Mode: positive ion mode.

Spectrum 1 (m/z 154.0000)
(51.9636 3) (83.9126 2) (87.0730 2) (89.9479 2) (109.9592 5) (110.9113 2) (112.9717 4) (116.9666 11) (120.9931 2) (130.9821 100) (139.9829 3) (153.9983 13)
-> Likely inorganic or metal-containing ion. Estimated probability 0.80. Retention time: 2.1 min.

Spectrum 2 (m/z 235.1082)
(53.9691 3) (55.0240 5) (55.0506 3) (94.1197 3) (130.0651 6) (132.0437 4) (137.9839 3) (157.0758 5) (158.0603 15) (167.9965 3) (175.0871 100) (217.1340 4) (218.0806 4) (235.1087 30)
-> Ion C12H15N2O3+, likely [M+H]+ of C12H14N2O3; structure open. Estimated probability 0.85. Retention time: 3.4 min.
Peaks:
  130.0651 C9H8N+
  132.0437 C8H6NO+
  157.0758 C10H9N2+ (C2H6O3 lost)
  158.0603 C10H8NO+ (C2H7NO2 lost)
  175.0871 C10H11N2O+ (C2H4O2 lost)
  218.0806 C12H12NO3+ (NH3 lost)
  235.1087 C12H15N2O3+ (precursor)

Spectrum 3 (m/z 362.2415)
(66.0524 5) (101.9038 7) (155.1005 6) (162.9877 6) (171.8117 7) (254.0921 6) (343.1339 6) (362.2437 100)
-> Ion formula C18H33N3NaO3+; adduct and structure open. Another ion of the same compound would help confirm this. Retention time: 3.9 min.

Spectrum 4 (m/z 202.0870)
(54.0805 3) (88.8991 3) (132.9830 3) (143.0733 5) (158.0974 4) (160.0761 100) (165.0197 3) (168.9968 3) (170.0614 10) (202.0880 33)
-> Ranked ion formulas (unconfirmed): C12H12NO2+ 0.66. Top candidate: [M+H]+ of C12H11NO2. Assuming C12H12NO2+: main product ions: 160.0761 C10H10NO+, 158.0974 C11H12N+. Mass differences fit C2H2O to 160.0761. Retention time: 4.3 min.

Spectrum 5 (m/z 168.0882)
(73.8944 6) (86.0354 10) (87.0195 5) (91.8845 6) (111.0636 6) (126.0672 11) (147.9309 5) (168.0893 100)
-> Ion formula C6H10N5O+; adduct and structure open. A better scan would help confirm this. Retention time: 4.6 min.

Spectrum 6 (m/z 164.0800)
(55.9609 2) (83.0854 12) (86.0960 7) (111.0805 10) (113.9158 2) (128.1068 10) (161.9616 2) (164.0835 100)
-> Low-mass fragments fit 111.0805 C7H11O+, 86.0960 C5H12N+. Commonly read as 86.0960 (leucine or isoleucine immonium), though other structures fit. Retention time: 5.8 min.

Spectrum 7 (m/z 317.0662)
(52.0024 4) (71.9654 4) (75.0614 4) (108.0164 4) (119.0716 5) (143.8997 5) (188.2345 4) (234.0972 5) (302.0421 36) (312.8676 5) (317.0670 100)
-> Tentative composition C16H13O7+. Estimated probability 0.62. Retention time: 7.0 min.
Peaks:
  302.0421 C15H10O7+•
  317.0670 C16H13O7+ (precursor)

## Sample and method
Source given for the study: environmental samples
Run details: method: laboratory 4; material: algae extract 15% in marine DOM; extract: PPL solid-phase extraction
Data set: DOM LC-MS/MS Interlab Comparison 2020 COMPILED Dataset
